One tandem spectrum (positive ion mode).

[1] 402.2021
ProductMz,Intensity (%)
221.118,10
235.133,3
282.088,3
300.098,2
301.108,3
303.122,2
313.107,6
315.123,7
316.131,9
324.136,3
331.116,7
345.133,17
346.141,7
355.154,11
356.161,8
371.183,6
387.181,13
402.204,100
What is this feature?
Likely metal adduct ion. Retention 785 s.

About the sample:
Instrument: Q-Exactive plus
Preparation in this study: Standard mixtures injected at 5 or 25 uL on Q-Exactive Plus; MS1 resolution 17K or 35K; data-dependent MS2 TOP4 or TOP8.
This injection: material: NIH standard mixture; run type: standard; method: MS1 resolution 17K, TOP8; dose: concentration level 1
Title: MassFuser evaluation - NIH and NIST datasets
